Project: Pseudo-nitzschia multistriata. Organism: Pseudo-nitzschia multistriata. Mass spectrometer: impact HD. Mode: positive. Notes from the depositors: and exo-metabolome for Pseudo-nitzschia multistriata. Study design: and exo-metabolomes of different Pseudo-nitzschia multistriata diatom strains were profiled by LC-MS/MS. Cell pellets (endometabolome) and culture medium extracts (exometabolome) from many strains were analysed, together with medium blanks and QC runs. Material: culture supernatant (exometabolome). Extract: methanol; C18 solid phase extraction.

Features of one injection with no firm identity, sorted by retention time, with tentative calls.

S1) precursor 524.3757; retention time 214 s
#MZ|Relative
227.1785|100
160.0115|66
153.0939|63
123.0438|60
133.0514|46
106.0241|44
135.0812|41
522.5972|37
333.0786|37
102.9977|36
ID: Small ions: 123.0438 C7H7O2+.

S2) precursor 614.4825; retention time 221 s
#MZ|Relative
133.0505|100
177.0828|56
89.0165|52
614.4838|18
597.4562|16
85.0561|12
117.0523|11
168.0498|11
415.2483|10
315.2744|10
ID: Neutral losses: NH3 to 597.4562. Small ions: 133.0505 C6H5N4+.

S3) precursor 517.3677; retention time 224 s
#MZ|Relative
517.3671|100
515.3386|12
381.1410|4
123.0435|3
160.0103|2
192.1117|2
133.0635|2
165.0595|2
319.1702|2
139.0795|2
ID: Unassigned.

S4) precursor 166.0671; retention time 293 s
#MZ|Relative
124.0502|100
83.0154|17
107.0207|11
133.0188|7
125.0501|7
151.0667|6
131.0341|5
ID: Unassigned.

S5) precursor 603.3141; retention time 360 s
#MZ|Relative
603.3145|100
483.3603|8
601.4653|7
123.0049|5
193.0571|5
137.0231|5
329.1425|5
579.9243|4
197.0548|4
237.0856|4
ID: No confident match or formula.
